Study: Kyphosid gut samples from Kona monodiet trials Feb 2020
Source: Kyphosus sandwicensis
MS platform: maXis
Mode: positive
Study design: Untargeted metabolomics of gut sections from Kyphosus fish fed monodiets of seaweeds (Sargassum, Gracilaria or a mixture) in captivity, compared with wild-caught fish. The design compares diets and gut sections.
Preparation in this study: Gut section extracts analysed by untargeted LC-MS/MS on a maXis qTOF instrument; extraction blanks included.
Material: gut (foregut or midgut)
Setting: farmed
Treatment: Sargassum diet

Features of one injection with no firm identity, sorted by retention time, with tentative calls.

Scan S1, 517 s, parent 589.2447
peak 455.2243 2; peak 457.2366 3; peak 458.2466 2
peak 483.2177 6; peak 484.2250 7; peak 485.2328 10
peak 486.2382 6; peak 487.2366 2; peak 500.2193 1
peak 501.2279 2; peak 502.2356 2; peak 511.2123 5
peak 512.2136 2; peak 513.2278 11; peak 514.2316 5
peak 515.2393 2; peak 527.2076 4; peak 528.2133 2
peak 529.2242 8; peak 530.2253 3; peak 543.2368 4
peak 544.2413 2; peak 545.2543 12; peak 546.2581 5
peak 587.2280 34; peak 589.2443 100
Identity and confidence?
Tentative composition C35H33N4O5+.

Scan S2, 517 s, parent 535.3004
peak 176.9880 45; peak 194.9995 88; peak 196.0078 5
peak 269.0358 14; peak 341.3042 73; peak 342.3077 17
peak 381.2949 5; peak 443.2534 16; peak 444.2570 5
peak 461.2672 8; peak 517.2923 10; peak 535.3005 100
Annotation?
Ion formula C24H49NaO9P+; adduct and structure open.

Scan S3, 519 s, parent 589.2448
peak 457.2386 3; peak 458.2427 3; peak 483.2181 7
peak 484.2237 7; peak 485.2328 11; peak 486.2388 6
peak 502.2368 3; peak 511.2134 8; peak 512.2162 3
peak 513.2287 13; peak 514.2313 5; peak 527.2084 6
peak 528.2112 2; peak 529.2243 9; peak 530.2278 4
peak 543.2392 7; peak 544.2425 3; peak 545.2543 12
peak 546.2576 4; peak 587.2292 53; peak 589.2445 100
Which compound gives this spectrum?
Tentative composition C35H33N4O5+.

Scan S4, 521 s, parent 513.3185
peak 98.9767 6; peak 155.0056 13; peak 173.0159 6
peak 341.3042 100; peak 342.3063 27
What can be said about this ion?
Likely the lipid LPG 18:0 (C24H49O9P, [M+H]+).
Fragment ions: 341.3042 C21H41O3+ loss of C3H9O6P

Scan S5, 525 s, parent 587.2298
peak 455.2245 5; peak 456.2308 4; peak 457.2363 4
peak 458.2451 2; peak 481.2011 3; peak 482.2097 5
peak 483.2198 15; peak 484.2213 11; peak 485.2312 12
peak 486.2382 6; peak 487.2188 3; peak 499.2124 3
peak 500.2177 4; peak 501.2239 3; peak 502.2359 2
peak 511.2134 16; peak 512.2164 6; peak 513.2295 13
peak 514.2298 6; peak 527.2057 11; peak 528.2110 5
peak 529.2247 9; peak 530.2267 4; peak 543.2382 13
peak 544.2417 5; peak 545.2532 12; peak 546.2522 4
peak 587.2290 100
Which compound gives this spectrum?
Mass differences fit CO2 to 543.2382, C2H2O3 to 513.2295.

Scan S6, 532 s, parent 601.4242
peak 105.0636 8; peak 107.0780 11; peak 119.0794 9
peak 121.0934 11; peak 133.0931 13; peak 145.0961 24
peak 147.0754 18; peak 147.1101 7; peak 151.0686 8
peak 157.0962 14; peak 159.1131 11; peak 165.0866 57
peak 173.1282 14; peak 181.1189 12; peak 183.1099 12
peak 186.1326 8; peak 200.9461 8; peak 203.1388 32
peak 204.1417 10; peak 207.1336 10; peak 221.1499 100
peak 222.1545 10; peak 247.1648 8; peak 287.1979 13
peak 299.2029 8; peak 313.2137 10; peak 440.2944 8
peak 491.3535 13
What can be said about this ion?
Tentative composition C40H57O4+. This scan alone may not settle the call. Much of the strong signal is not assigned to this ion.

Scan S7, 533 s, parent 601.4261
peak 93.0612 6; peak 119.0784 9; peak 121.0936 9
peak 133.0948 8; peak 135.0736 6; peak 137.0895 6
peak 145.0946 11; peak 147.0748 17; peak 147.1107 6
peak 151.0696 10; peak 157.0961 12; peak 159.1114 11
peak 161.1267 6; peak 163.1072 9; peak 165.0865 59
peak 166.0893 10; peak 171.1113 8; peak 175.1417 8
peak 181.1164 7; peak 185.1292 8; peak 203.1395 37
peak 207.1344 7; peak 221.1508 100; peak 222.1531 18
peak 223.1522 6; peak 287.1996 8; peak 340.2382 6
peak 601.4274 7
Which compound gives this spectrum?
Tentative composition C40H57O4+. This scan alone may not settle the call. Much of the strong signal is not assigned to this ion.

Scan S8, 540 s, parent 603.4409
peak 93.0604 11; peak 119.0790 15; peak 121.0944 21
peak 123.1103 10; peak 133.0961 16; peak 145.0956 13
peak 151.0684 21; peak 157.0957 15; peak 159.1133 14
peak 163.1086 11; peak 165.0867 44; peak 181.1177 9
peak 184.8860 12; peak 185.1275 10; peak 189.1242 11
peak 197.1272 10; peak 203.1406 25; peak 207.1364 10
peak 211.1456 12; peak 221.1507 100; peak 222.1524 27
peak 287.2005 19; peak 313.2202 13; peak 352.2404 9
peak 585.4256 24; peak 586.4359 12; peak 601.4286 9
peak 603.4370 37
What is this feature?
Tentative composition C40H59O4+. This ion alone may not settle the call. Much of the strong signal is not assigned to this ion.

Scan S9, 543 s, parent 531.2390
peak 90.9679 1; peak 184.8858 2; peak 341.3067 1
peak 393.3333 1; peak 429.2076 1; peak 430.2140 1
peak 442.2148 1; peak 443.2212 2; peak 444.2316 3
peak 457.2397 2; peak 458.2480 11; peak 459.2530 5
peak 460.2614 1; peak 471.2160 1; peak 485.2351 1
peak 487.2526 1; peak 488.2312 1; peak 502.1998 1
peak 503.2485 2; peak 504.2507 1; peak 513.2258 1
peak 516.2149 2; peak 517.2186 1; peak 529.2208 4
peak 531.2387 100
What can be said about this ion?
Ranked ion formulas (unconfirmed): C33H31N4O3+ (71% of fragment height); C27H40NaO7S+ (71% of fragment height). Mass differences fit C2H2O3 to 457.2397.

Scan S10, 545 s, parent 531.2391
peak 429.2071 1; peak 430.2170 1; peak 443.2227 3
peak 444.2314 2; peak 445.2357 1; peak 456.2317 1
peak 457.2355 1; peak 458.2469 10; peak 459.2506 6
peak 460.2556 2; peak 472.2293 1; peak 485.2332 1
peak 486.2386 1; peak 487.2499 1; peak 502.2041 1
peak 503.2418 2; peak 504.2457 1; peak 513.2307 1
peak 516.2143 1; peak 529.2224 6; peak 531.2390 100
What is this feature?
Tentative composition C33H31N4O3+.
Fragment ions: 429.2071 C29H25N4+ loss of C4H6O3; 430.2170 C31H28NO+ loss of C2H3N3O2; 443.2227 C30H27N4+ loss of C3H4O3; 444.2314 C32H30NO+ loss of CHN3O2; 458.2469 C31H30N4+•; 485.2332 C32H29N4O+ loss of CH2O2; 487.2499 C32H31N4O+ loss of CO2; 503.2418 C32H31N4O2+ loss of CO; 513.2307 C33H29N4O2+ loss of H2O; 516.2143 C32H28N4O3+•; 531.2390 precursor
Chance of each structure for C33H30N4O3 [M+H]+: C=Cc1c(C)c2cc3nc(c4c5[nH]c(cc6nc(cc1[nH]2)C(C)=C6CC)c(C)c5C(=O)OC4=O)C(C=CC)=C3C (in silico), p=16%; none of these, p=84%

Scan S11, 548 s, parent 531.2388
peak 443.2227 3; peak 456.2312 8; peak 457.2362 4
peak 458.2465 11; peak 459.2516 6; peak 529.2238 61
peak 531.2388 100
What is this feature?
Tentative composition C33H31N4O3+.

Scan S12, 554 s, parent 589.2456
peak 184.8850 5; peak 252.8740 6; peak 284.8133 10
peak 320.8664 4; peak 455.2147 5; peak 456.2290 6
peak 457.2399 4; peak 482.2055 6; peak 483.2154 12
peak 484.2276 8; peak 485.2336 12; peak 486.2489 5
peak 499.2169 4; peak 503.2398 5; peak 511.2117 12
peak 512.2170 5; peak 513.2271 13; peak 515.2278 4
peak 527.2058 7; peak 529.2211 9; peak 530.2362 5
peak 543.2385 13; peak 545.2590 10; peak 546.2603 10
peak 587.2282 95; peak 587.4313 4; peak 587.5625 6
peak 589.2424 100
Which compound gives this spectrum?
Tentative composition C35H33N4O5+.

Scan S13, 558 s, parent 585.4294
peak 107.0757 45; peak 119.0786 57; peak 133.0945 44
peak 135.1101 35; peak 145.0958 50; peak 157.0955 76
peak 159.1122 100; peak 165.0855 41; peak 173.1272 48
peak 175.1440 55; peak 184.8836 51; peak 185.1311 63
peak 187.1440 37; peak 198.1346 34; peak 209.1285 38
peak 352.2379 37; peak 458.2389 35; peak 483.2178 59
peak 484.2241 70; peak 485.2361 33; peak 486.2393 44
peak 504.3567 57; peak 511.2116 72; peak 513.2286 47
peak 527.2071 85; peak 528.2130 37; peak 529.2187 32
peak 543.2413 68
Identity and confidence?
Tentative composition C40H57O3+. Much of the strong signal is not assigned to this ion.

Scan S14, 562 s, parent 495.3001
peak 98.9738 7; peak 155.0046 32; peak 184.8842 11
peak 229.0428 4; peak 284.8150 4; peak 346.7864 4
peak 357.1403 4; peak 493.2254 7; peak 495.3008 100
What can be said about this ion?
Tentative composition C33H39N2O2+. This scan alone may not settle the call.

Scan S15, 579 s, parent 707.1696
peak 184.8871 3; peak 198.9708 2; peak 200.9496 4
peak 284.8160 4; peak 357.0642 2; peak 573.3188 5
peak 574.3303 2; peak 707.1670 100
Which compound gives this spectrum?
Likely siloxane background ion. This scan alone may not settle the call.

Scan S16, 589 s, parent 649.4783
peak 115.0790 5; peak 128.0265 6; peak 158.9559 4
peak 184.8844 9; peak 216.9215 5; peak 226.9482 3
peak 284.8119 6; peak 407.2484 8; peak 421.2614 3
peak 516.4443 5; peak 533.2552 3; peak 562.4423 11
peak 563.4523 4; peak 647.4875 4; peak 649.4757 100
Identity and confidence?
Ion formula C35H66N2NaO7+; adduct and structure open. This scan alone may not settle the call.

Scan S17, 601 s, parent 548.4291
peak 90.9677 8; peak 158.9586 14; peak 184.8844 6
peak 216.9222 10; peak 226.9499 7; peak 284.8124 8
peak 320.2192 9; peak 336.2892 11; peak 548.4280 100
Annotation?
Ion formula C31H59NNaO5+; adduct and structure open. This ion alone may not settle the call.

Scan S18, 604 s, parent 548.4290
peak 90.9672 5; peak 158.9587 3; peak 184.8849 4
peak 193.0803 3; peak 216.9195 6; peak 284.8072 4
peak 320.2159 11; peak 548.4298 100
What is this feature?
Ion formula C31H59NNaO5+; adduct and structure open. This ion alone may not settle the call.

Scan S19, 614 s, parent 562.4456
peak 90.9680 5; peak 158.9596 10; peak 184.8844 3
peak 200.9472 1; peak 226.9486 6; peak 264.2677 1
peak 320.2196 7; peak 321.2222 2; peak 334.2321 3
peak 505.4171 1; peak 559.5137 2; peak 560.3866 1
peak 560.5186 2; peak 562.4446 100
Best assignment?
Tentative composition C32H61NNaO5+. This scan alone may not settle the call.
